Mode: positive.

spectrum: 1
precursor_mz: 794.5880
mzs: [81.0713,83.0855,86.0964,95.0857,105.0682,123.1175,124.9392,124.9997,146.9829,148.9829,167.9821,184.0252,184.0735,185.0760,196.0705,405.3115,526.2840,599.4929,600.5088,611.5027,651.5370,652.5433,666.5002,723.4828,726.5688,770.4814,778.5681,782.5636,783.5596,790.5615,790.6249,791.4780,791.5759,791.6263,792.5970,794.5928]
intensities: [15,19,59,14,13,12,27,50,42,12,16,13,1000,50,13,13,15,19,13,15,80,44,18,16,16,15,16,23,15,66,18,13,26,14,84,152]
ann: [null,null,"C5H12N+",null,null,null,null,"C2H6O4P+",null,null,null,null,"C5H15NO4P+",null,null,null,null,null,null,null,null,"C39H75NO4P+",null,null,null,null,null,null,null,null,null,null,null,null,null,"C42H85NO10P+ precursor"]
Interpretation: Tentatively the lipid PC 34:0;O2 (C42H84NO10P, [M+H]+). Eluted at 857 s.

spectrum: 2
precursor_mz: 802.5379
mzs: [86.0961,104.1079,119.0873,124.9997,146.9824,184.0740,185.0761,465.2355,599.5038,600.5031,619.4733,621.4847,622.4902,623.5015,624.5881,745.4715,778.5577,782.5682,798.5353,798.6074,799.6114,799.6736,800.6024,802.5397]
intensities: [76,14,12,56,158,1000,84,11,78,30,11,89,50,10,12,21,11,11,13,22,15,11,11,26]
ann: ["C5H12N+",null,null,"C2H6O4P+",null,"C5H15NO4P+",null,null,"C39H67O4+",null,null,null,null,null,null,null,null,null,null,null,null,null,null,"C46H77NO8P+ precursor"]
Interpretation: Likely the lipid PC 38:8 (C46H76NO8P, [M+H]+). Eluted at 845 s.

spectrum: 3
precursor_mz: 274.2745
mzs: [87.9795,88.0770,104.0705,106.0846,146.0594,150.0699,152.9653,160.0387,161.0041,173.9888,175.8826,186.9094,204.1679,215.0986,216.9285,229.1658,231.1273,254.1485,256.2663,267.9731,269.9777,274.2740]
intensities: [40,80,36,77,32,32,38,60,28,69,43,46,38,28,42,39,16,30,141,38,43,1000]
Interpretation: Ion formula probably C16H36NO2+. Eluted at 853 s.

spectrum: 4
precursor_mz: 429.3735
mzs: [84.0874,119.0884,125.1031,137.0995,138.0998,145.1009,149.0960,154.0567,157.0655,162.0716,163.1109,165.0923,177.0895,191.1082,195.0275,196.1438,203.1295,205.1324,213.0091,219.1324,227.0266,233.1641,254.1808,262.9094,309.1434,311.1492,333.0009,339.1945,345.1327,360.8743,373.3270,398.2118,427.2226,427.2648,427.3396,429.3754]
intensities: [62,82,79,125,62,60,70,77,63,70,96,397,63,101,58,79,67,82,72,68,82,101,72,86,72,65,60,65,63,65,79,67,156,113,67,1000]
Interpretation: Ion formula probably C29H49O2+. Eluted at 838 s.

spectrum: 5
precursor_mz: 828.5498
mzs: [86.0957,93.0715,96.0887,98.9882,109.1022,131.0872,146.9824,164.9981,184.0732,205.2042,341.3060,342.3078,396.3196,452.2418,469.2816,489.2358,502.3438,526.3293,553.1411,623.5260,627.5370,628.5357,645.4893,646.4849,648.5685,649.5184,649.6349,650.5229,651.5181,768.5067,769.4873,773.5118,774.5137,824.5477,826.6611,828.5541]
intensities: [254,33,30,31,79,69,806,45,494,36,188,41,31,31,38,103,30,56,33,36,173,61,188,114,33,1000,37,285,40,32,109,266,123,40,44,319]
ann: ["C5H12N+",null,null,null,"C8H13+",null,"C2H5NaO4P+",null,null,null,"C21H41O3+",null,null,null,null,null,null,null,null,null,null,null,null,null,null,null,null,null,null,null,null,null,null,null,null,"C46H80NNaO8P+ precursor"]
Interpretation: The ion is C46H80NNaO8P+. Class: Glycerophospholipids. A better scan would help confirm this. Eluted at 843 s.

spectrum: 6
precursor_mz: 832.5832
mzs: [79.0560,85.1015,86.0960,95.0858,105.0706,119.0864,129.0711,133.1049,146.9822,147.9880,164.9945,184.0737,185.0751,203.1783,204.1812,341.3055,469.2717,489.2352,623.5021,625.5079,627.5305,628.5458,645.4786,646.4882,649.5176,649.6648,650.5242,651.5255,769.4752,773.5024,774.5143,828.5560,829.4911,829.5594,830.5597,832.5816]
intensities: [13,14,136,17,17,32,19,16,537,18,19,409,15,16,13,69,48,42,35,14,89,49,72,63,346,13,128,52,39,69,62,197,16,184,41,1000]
ann: [null,null,"C5H12N+",null,null,"C9H11+",null,null,"C2H5NaO4P+",null,null,null,null,null,null,"C21H41O3+",null,null,null,null,null,null,null,null,null,null,"C37H74NNaO4P+",null,null,null,null,null,null,null,null,"C46H84NNaO8P+ precursor"]
Interpretation: Ion formula probably C46H84NNaO8P+. Class: Glycerophospholipids. Eluted at 846 s.

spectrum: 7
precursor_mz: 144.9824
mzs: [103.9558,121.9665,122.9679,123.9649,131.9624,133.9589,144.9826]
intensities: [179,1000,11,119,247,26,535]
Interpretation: Likely inorganic or metal-containing ion. A better scan would help confirm this. Eluted at 876 s.

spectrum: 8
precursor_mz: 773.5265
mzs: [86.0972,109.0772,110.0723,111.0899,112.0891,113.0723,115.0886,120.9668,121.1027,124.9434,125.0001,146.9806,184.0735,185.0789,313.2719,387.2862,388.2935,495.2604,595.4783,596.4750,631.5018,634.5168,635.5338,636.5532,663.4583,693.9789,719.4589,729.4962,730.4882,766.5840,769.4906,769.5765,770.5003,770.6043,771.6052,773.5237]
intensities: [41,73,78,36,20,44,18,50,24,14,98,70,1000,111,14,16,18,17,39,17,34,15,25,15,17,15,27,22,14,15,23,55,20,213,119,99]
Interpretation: Ion formula probably C43H76NNaO7P+. What was isolated is the M+1 isotope of that ion. Eluted at 870 s.

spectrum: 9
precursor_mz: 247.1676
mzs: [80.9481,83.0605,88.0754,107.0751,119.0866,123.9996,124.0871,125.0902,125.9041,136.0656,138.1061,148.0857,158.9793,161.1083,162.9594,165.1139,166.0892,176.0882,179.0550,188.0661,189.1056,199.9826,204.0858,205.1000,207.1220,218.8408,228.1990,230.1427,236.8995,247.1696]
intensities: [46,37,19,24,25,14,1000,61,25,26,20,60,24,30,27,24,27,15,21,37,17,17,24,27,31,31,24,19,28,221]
ann: [null,null,null,null,null,null,"C6H10N3+",null,null,null,null,null,null,null,null,null,null,null,null,null,null,null,null,null,null,null,null,null,null,"C12H19N6+ precursor"]
Interpretation: The ion is C12H19N6+. A better scan would help confirm this. Eluted at 863 s.

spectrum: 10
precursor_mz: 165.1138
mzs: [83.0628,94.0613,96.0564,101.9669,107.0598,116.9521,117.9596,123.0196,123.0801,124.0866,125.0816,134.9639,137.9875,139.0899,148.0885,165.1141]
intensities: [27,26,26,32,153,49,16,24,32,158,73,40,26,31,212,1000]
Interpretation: The ion is C8H13N4+. A better scan would help confirm this. Eluted at 879 s.

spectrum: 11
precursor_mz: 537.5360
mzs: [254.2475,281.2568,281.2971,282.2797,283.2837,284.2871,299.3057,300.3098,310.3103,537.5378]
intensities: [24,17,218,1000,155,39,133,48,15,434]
ann: [null,null,"C18H37N2+","C18H36NO+",null,null,"C18H39N2O+",null,null,"C34H69N2O2+ precursor"]
Interpretation: [M+H]+ of C34H68N2O2; a weak lead is N-[2-(hexadecanoylamino)ethyl]hexadecanamide, CCCCCCCCCCCCCCCC(=O)NCCNC(=O)CCCCCCCCCCCCCCC or something close to it. Class: Fatty Acyls. Eluted at 853 s.
Possible structures for C34H68N2O2 [M+H]+ (probability): N-[2-(hexadecanoylamino)ethyl]hexadecanamide, CCCCCCCCCCCCCCCC(=O)NCCNC(=O)CCCCCCCCCCCCCCC: 68%; other: 32%

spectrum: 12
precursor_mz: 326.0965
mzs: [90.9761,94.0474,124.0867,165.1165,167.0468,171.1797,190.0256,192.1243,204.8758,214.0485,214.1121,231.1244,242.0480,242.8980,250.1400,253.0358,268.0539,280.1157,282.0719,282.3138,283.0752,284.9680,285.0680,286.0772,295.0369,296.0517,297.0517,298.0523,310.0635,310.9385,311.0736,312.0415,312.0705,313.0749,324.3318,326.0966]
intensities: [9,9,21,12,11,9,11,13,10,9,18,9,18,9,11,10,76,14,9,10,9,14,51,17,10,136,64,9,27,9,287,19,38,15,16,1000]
ann: [null,null,"C6H10N3+",null,null,null,null,null,null,null,null,null,null,null,null,null,"C14H10N3OS+",null,null,null,null,null,null,null,null,null,null,null,null,null,"C16H13N3O2S+•",null,null,null,null,"C17H16N3O2S+ precursor"]
Interpretation: Ion formula probably C17H16N3O2S+. A better scan would help confirm this. Eluted at 878 s.

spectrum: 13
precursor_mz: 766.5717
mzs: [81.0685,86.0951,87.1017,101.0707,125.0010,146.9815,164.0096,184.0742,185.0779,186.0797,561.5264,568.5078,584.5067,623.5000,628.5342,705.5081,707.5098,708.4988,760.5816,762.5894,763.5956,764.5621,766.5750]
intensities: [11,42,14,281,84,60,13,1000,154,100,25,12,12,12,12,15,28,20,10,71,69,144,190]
ann: [null,null,null,null,"C2H6O4P+",null,null,"C5H15NO4P+",null,null,null,null,null,null,null,null,null,null,null,null,null,null,"C44H81NO7P+ precursor"]
Interpretation: The ion is C44H81NO7P+. Class: Glycerophospholipids. A better scan would help confirm this. Eluted at 872 s.

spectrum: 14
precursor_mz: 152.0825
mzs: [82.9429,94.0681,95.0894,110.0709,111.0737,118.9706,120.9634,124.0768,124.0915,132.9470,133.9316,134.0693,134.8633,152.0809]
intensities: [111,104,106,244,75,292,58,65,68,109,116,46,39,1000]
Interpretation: Ion formula probably C7H10N3O+. A better scan would help confirm this. Eluted at 835 s.

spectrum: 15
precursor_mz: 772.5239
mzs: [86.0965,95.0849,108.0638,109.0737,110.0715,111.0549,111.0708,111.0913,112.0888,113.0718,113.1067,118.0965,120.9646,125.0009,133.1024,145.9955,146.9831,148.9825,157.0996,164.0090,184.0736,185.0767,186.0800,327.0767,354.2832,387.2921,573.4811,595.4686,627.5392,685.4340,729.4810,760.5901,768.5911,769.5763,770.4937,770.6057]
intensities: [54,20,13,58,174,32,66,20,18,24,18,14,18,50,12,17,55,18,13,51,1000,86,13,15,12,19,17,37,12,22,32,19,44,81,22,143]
ann: ["C5H12N+",null,null,null,null,null,null,null,null,null,null,null,null,"C2H6O4P+",null,null,null,null,null,null,"C5H15NO4P+",null,null,null,null,null,null,null,null,null,null,null,null,null,null,null]
Interpretation: Ion formula probably C45H75NO7P+. Eluted at 865 s.

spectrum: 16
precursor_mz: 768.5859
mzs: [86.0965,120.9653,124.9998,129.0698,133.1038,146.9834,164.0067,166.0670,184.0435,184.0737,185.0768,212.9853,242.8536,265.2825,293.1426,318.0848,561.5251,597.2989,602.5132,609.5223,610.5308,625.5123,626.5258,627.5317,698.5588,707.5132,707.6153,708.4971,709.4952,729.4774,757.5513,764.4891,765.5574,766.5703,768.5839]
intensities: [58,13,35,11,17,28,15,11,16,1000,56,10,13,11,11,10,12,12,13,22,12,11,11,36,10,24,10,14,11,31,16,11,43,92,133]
ann: ["C5H12N+",null,null,null,null,null,null,null,null,"C5H15NO4P+",null,null,null,null,null,null,null,null,null,null,null,null,null,null,null,null,null,null,null,null,null,null,null,null,"C44H83NO7P+ precursor"]
Interpretation: The ion is C44H83NO7P+. Class: Glycerophospholipids. Eluted at 850 s.

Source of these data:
Source: Homo sapiens
MS platform: maXis 4G
Preparation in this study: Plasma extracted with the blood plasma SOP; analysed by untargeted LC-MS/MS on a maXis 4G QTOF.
Material: blood plasma
Clinical group: liver cirrhosis
Data set: Nobel twin study blood plasma
